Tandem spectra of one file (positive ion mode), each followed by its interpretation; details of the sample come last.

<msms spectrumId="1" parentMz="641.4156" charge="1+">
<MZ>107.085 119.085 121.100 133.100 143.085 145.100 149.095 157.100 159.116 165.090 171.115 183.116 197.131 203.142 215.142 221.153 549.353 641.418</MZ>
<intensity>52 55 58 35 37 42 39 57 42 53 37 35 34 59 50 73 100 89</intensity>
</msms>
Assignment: Composition C42H57O5+; not identified further. Likely class: Prenol lipids. Estimated probability 0.95. RT 577 s.
Candidates for C42H58O6 [M+H-H2O]+, with the chance of each: 0.23 Fucoxanthin, CC(=O)OC1CC(C)(C)C(=C=CC(C)=CC=CC(C)=CC=CC=C(C)C=CC=C(C)C(=O)CC23OC2(C)CC(O)CC3(C)C)C(C)(O)C1; 0.77 other
Fragment ions: 107.085 C8H11+; 119.085 C9H11+; 121.100 C9H13+; 133.100 C10H13+; 143.085 C11H11+; 145.100 C11H13+; 149.095 C10H13O+; 157.100 C12H13+; 159.116 C12H15+; 165.090 C10H13O2+; 171.115 C13H15+; 183.116 C14H15+; 197.131 C15H17+; 203.142 C14H19O+; 215.142 C15H19O+; 221.153 C14H21O2+; 549.353 C35H49O5+; 641.418 C42H57O5+ (precursor)

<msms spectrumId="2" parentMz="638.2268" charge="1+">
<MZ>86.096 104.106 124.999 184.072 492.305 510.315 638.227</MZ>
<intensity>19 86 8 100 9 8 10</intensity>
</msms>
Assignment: By mass alone: 104.106 C5H14NO+, 86.096 C5H12N+. Commonly read as 104.106 (choline), though other structures fit. No formula scored well. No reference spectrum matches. RT 528 s.

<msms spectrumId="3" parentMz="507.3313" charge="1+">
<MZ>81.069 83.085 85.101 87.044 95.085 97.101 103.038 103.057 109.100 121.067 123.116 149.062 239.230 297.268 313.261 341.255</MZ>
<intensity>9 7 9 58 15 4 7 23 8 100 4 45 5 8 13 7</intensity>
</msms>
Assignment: By mass alone: 109.100 C8H13+, 103.038 C4H7O3+, 95.085 C7H11+, 87.044 C4H7O2+, 85.101 C6H13+, 83.085 C6H11+, 81.069 C6H9+. Formula candidates: C26H51O7S+, score 0.18. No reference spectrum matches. RT 581 s.

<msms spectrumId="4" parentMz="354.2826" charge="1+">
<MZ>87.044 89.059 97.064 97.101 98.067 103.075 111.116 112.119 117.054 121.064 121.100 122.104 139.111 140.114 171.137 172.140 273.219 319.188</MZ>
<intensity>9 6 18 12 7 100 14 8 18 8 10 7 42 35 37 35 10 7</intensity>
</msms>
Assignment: Best ion formula, uncertain: C17H40NO6+. The call may need more than this one scan. Estimated probability 0.65. RT 582 s.
Candidates for C17H36O6 [M+NH4]+, with the chance of each: 0.11 CCOCC(C)OCC(C)OCC(C)OCC(C)OCC(C)O; 0.03 CCOC(C)COC(C)COC(C)COC(C)COC(C)CO; 0.86 other
Fragment ions: 87.044 C4H7O2+; 89.059 C4H9O2+; 97.064 C6H9O+; 97.101 C7H13+; 103.075 C5H11O2+; 111.116 C8H15+; 117.054 C5H9O3+; 121.064 C8H9O+; 121.100 C9H13+; 139.111 C9H15O+; 171.137 C10H19O2+

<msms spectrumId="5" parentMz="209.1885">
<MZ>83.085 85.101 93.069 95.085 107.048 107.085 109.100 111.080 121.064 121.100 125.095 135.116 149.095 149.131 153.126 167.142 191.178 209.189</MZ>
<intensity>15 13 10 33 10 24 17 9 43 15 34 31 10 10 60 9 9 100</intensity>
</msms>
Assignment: Composition C14H25O+; not identified further. Estimated probability 1.00. RT 549 s.
Candidates for C14H26O2 [M+H-H2O]+, with the chance of each: 0.30 2,4,7,9-Tetramethyl-5-decyne-4,7-diol, CC(C)CC(C)(O)C#CC(C)(O)CC(C)C; 0.70 other
Fragment ions: 83.085 C6H11+; 85.101 C6H13+; 93.069 C7H9+; 95.085 C7H11+; 107.085 C8H11+; 109.100 C8H13+; 111.080 C7H11O+; 121.100 C9H13+; 125.095 C8H13O+; 135.116 C10H15+; 149.131 C11H17+; 153.126 C10H17O+; 167.142 C11H19O+; 191.178 C14H23+; 209.189 C14H25O+ (precursor)

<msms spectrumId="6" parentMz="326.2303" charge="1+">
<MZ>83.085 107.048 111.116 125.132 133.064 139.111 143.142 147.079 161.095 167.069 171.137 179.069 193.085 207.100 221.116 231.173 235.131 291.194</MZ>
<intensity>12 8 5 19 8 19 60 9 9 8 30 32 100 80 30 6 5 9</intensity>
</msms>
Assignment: Likely formula C18H28O4 ([M+NH4]+, ion C18H32NO4+). Much of the strong signal is not assigned to this ion. RT 585 s.

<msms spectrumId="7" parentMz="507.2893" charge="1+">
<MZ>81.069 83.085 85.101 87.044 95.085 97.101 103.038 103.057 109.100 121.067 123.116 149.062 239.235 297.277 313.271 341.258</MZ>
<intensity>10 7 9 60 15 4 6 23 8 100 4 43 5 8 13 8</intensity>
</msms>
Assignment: Best ion formula, uncertain: C26H44NaO8+. Another ion of the same compound would help confirm this. RT 580 s.

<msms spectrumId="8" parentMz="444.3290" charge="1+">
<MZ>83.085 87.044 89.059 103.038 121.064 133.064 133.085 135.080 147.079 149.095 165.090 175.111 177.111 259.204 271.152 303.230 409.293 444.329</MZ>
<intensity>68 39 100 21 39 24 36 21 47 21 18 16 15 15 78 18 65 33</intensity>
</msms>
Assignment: Tentatively CCCCCCCCc1ccc(OCCOCCOCCOCCOCCO)cc1 or a related isomer (C24H42O6, [M+NH4]+). Estimated probability 0.51. RT 573 s.
Fragment ions: 83.085 C6H11+; 87.044 C4H7O2+; 103.038 C4H7O3+; 121.064 C8H9O+; 133.064 C9H9O+; 135.080 C9H11O+; 147.079 C10H11O+; 149.095 C10H13O+; 165.090 C10H13O2+; 175.111 C12H15O+; 271.152 C14H23O5+; 409.293 C24H41O5+; 444.329 C24H46NO6+ (precursor)

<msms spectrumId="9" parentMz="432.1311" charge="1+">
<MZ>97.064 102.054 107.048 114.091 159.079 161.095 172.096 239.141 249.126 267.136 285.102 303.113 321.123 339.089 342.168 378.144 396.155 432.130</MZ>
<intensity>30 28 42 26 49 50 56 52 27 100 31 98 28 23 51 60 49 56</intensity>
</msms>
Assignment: Best ion formula, uncertain: C20H28Cl2NO5+. Estimated probability 0.81. RT 572 s.
Fragment ions: 97.064 C6H9O+; 102.054 C4H8NO2+; 107.048 C7H7O+; 114.091 C6H12NO+; 159.079 C11H11O+; 161.095 C11H13O+; 172.096 C8H14NO3+; 239.141 C17H19O+; 249.126 C18H17O+; 267.136 C18H19O2+; 285.102 C18H18ClO+; 303.113 C18H20ClO2+; 321.123 C18H22ClO3+; 339.089 C18H21Cl2O2+; 378.144 C20H25ClNO4+; 396.155 C20H27ClNO5+; 432.130 C20H28Cl2NO5+ (precursor)

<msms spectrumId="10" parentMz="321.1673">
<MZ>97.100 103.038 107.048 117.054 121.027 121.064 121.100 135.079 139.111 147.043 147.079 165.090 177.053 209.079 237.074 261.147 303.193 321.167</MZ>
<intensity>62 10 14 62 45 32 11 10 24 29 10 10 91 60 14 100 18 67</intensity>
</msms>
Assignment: Best ion formula, uncertain: C18H25O5+. Estimated probability 0.84. RT 515 s.
Fragment ions: 97.100 C7H13+; 103.038 C4H7O3+; 107.048 C7H7O+; 117.054 C5H9O3+; 121.027 C7H5O2+; 121.064 C8H9O+; 121.100 C9H13+; 135.079 C9H11O+; 139.111 C9H15O+; 147.043 C9H7O2+; 147.079 C10H11O+; 165.090 C10H13O2+; 177.053 C10H9O3+; 209.079 C11H13O4+; 237.074 C12H13O5+; 261.147 C16H21O3+; 321.167 C18H25O5+ (precursor)

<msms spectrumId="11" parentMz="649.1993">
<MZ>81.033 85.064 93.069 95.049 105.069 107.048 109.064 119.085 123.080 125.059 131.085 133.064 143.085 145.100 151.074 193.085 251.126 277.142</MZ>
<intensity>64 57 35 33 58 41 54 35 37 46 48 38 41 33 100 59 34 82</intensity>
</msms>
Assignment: By mass alone: 151.074 C9H11O2+, 145.100 C11H13+, 143.085 C11H11+, 131.085 C10H11+, 125.059 C7H9O2+, 123.080 C8H11O+, 119.085 C9H11+, 109.064 C7H9O+, 107.048 C7H7O+, 105.069 C8H9+, 95.049 C6H7O+, 93.069 C7H9+, 85.064 C5H9O+, 81.033 C5H5O+. Formula candidates: C20H41O23+, score 0.33; C36H34NaO10+, score 0.08. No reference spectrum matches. RT 510 s.

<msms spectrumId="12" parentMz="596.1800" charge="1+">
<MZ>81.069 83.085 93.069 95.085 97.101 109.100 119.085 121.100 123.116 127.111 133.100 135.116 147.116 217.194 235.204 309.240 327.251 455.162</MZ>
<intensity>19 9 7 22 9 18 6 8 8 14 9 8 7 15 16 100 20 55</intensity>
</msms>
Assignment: Neutral losses: C2H8NO4P to 455.162. By mass alone: 147.116 C11H15+, 135.116 C10H15+, 133.100 C10H13+, 127.111 C8H15O+, 123.116 C9H15+, 121.100 C9H13+, 119.085 C9H11+, 109.100 C8H13+, 97.101 C7H13+, 95.085 C7H11+, 93.069 C7H9+, 83.085 C6H11+, 81.069 C6H9+. No formula scored well. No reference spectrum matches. RT 521 s.

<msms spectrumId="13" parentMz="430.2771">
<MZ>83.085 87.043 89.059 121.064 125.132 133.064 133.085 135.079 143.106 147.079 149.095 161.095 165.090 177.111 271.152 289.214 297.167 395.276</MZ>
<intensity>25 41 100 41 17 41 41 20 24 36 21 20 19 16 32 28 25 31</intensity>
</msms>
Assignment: Likely formula C22H36O7 ([M+NH4]+, ion C22H40NO7+). Estimated probability 0.82. RT 541 s.
Fragment ions: 83.085 C6H11+; 87.043 C4H7O2+; 89.059 C4H9O2+; 121.064 C8H9O+; 125.132 C9H17+; 133.064 C9H9O+; 133.085 C6H13O3+; 135.079 C9H11O+; 143.106 C8H15O2+; 147.079 C10H11O+; 149.095 C10H13O+; 161.095 C11H13O+; 165.090 C10H13O2+; 177.111 C8H17O4+; 271.152 C14H23O5+; 289.214 C19H29O2+; 297.167 C16H25O5+

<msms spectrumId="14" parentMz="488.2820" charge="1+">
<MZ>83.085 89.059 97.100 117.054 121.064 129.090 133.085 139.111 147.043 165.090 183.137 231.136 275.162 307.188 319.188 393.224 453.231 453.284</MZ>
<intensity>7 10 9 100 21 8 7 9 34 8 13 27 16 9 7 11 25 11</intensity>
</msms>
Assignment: Best ion formula, uncertain: C24H42NO9+. Estimated probability 0.56. RT 512 s.
Fragment ions: 83.085 C6H11+; 89.059 C4H9O2+; 97.100 C7H13+; 117.054 C5H9O3+; 121.064 C8H9O+; 129.090 C7H13O2+; 133.085 C6H13O3+; 139.111 C9H15O+; 147.043 C9H7O2+; 165.090 C10H13O2+; 183.137 C11H19O2+; 231.136 C15H19O2+; 307.188 C18H27O4+; 393.224 C22H33O6+

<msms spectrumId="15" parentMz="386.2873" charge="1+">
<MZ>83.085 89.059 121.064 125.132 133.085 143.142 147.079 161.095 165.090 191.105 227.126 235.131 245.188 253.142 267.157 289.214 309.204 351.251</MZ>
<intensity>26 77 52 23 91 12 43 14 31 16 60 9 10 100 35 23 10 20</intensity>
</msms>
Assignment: Likely formula C21H36O5 ([M+NH4]+, ion C21H40NO5+). Estimated probability 1.00. RT 517 s.
Fragment ions: 83.085 C6H11+; 121.064 C8H9O+; 125.132 C9H17+; 143.142 C9H19O+; 147.079 C10H11O+; 161.095 C11H13O+; 165.090 C10H13O2+; 191.105 C12H15O2+; 227.126 C12H19O4+; 289.214 C19H29O2+; 309.204 C18H29O4+; 351.251 C21H35O4+

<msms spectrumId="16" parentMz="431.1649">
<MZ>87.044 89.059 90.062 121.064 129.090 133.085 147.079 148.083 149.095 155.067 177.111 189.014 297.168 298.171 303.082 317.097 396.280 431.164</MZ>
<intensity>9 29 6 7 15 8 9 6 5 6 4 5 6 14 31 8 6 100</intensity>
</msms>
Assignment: Likely formula C21H28O8 ([M+Na]+, ion C21H28NaO8+). Estimated probability 0.86. RT 568 s.
Fragment ions: 87.044 C4H7O2+; 89.059 C4H9O2+; 121.064 C8H9O+; 129.090 C7H13O2+; 133.085 C6H13O3+; 147.079 C10H11O+; 149.095 C10H13O+; 155.067 C6H12NaO3+; 177.111 C8H17O4+; 189.014 C8H6NaO4+; 297.168 C16H25O5+; 303.082 C14H16NaO6+; 317.097 C15H18NaO6+; 431.164 C21H28NaO8+ (precursor)

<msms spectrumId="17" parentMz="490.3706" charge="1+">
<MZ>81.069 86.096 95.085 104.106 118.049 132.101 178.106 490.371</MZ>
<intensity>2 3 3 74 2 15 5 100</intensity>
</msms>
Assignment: Likely LDGCC 16:0, CCCCCCCCCCCCCCCC(=O)OCC(O)COC(OCC[N+](C)(C)C)C(=O)[O-] or a close isomer (C26H51NO7, [M+H]+). Estimated probability 0.82. RT 577 s.
Candidates for C26H51NO7 [M+H]+, with the chance of each: 0.82 LDGCC 16:0, CCCCCCCCCCCCCCCC(=O)OCC(O)COC(OCC[N+](C)(C)C)C(=O)[O-]; 0.18 other
Fragment ions: 86.096 C5H12N+; 95.085 C7H11+; 104.106 C5H14NO+; 132.101 C6H14NO2+; 178.106 C7H16NO4+; 490.371 C26H52NO7+ (precursor)

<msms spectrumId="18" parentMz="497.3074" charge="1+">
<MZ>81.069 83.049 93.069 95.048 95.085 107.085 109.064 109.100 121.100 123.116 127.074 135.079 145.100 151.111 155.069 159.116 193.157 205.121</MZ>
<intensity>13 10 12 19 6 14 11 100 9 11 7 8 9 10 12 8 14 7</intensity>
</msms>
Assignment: Likely formula C27H44O8 ([M+H]+, ion C27H45O8+). Estimated probability 0.85. RT 564 s.
Fragment ions: 81.069 C6H9+; 83.049 C5H7O+; 93.069 C7H9+; 95.048 C6H7O+; 95.085 C7H11+; 107.085 C8H11+; 109.064 C7H9O+; 109.100 C8H13+; 121.100 C9H13+; 123.116 C9H15+; 127.074 C7H11O2+; 135.079 C9H11O+; 145.100 C11H13+; 151.111 C10H15O+; 155.069 C8H11O3+; 159.116 C12H15+; 193.157 C13H21O+; 205.121 C13H17O2+

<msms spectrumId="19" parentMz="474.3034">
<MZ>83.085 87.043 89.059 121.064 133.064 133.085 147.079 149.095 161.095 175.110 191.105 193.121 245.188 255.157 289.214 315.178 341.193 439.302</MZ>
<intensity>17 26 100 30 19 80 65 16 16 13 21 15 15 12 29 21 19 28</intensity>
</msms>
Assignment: Formula candidates: C24H44NO8+, score 0.69. Top candidate: [M+NH4]+ of C24H40O8. Assuming C24H44NO8+: fragments: 341.193 C18H29O6+, 315.178 C16H27O6+, 255.157 C14H23O4+, 245.188 C17H25O+, 193.121 C12H17O2+, 191.105 C12H15O2+, 175.110 C12H15O+, 161.095 C11H13O+, 149.095 C10H13O+, 147.079 C10H11O+, 133.085 C6H13O3+, 133.064 C9H9O+, 121.064 C8H9O+, 89.059 C4H9O2+, 87.043 C4H7O2+, 83.085 C6H11+. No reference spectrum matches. RT 538 s.

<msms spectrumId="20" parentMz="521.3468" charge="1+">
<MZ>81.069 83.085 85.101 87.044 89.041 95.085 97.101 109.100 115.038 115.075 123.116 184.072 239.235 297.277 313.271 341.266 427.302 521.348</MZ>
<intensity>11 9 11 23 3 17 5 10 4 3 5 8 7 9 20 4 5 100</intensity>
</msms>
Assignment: By mass alone: 123.116 C9H15+, 115.075 C6H11O2+, 115.038 C5H7O3+, 109.100 C8H13+, 97.101 C7H13+, 95.085 C7H11+, 87.044 C4H7O2+, 85.101 C6H13+, 83.085 C6H11+, 81.069 C6H9+. Formula candidates: C27H53O7S+, score 0.21. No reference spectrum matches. RT 584 s.

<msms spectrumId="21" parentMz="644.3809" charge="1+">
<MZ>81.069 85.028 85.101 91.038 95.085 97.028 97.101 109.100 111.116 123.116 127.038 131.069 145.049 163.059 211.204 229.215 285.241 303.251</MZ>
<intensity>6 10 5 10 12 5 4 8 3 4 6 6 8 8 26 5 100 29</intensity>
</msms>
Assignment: Best ion formula, uncertain: C29H58NO14+. RT 563 s.
Fragment ions: 81.069 C6H9+; 85.028 C4H5O2+; 85.101 C6H13+; 91.038 C3H7O3+; 95.085 C7H11+; 97.028 C5H5O2+; 97.101 C7H13+; 109.100 C8H13+; 123.116 C9H15+; 127.038 C6H7O3+; 131.069 C6H11O3+; 145.049 C6H9O4+; 163.059 C6H11O5+; 211.204 C14H27O+; 229.215 C14H29O2+; 285.241 C17H33O3+; 303.251 C17H35O4+

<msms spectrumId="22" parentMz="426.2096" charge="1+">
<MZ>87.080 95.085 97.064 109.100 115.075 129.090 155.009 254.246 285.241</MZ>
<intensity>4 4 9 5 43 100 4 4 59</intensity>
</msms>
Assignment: Likely formula C21H28O8 ([M+NH4]+, ion C21H32NO8+). Another ion of the same compound would help confirm this. Estimated probability 0.80. RT 568 s.
Fragment ions: 87.080 C5H11O+; 97.064 C6H9O+; 109.100 C8H13+; 115.075 C6H11O2+; 129.090 C7H13O2+

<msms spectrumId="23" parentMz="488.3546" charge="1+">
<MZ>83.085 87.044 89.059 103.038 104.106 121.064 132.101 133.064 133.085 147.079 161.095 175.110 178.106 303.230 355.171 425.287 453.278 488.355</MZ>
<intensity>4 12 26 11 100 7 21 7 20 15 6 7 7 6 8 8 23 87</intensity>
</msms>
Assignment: Composition C26H50NO7+; not identified further. Likely class: Phenol ethers. A better scan would help confirm this. Estimated probability 0.97. RT 554 s.
Fragment ions: 83.085 C6H11+; 87.044 C4H7O2+; 103.038 C4H7O3+; 121.064 C8H9O+; 133.064 C9H9O+; 147.079 C10H11O+; 161.095 C11H13O+; 175.110 C12H15O+; 178.106 C7H16NO4+; 425.287 C24H41O6+; 488.355 C26H50NO7+ (precursor)

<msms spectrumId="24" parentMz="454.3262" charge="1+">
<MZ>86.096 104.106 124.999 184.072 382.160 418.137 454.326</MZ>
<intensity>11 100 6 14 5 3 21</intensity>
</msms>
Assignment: Likely the lipid LPC O-14:0 (C22H48NO6P, [M+H]+). Estimated probability 0.79. RT 573 s.
Fragment ions: 86.096 C5H12N+; 104.106 C5H14NO+; 124.999 C2H6O4P+; 184.072 C5H15NO4P+; 454.326 C22H49NO6P+ (precursor)

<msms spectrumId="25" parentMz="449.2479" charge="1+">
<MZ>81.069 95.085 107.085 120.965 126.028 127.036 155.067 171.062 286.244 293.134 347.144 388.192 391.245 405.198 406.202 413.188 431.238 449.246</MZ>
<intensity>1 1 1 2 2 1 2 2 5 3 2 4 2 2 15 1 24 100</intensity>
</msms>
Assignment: Best ion formula, uncertain: C23H38NaO7+. Estimated probability 0.79. RT 563 s.
Fragment ions: 81.069 C6H9+; 95.085 C7H11+; 107.085 C8H11+; 127.036 C4H8NaO3+; 155.067 C6H12NaO3+; 171.062 C6H12NaO4+; 293.134 C14H22NaO5+; 347.144 C17H24NaO6+; 391.245 C23H35O5+; 431.238 C23H36NaO6+; 449.246 C23H38NaO7+ (precursor)

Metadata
Source given for the study: environmental samples
Instrument: Q Exactive
This injection: setting: BEAST 2018 mesocosm experiment; bloom: 3; extract: PPL solid-phase extraction; material: seawater dissolved organic matter
Project: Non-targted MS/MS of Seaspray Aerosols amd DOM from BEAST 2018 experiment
Tags: DOM, Seaspray, Aerosol
